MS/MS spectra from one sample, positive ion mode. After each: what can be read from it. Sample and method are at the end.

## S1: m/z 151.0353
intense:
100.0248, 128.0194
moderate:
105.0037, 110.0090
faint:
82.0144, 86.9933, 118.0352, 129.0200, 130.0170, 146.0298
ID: Likely magnesium adduct ion: MgC5H7N2O2+. RT 3.1 min.

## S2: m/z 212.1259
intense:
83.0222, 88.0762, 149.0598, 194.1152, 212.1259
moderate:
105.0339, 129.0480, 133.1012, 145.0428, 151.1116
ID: Losses from the precursor: H2O to 194.1152. Low-mass fragments fit 88.0762 C4H10NO+. No confident formula. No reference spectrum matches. RT 3.1 min.

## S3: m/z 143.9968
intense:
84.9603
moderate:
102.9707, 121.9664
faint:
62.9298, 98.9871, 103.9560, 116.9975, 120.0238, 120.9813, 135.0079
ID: Likely inorganic or metal-containing ion. RT 3.1 min.

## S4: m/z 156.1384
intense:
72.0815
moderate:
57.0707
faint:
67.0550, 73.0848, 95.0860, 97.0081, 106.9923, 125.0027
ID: Ion C9H18NO+, likely [M+H]+ of C9H17NO; structure open. RT 3.2 min.
Assigned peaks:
m/z 57.0707 C4H9+ (loss of C5H9NO)
m/z 72.0815 C4H10N+ (loss of C5H8O)

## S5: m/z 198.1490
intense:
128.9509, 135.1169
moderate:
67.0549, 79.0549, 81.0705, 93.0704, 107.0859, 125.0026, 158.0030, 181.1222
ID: Tentative composition C11H20NO2+. RT 3.2 min.
Assigned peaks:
m/z 67.0549 C5H7+
m/z 79.0549 C6H7+
m/z 81.0705 C6H9+
m/z 93.0704 C7H9+
m/z 107.0859 C8H11+ (loss of C3H9NO2)
m/z 135.1169 C10H15+ (loss of CH5NO2)
m/z 181.1222 C11H17O2+ (loss of NH3)

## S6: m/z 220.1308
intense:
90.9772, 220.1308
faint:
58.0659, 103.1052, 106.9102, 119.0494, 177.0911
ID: Tentative composition C11H19NNaO2+. Another ion of the same compound would help confirm this. RT 3.2 min.

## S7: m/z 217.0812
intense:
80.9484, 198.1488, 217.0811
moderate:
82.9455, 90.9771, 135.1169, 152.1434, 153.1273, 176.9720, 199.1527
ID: No confident formula. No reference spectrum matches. RT 3.2 min.

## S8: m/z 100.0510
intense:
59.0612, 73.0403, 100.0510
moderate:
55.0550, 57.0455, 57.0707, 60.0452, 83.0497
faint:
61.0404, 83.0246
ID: Tentative composition C3H6N3O+. This spectrum alone may not be enough to confirm it. RT 3.2 min.
Assigned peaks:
m/z 57.0455 C2H5N2+ (loss of HNCO)
m/z 60.0452 C2H6NO+ (loss of CN2)
m/z 73.0403 C2H5N2O+ (loss of HCN)
m/z 83.0246 C3H3N2O+ (loss of NH3)
m/z 100.0510 C3H6N3O+ precursor
Possible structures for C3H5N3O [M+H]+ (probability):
cyanomethylurea, N#CCNC(N)=O 13%
5-amino-1H-imidazol-4-ol, Nc1[nH]cnc1O 5%
N=C1OC(=N)C1N (in silico) 5%
4-amino-1,3-dihydroimidazol-2-one, Nc1c[nH]c(=O)[nH]1 4%
2,5-dihydro-1H-1,3,5-triazin-6-one, O=C1NC=NCN1 3%
none of these 70%

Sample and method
Acquired on: Q Exactive
Study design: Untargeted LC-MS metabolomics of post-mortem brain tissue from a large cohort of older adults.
This injection: run type: blank
Title: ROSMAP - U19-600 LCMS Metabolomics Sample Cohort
Tags: brain
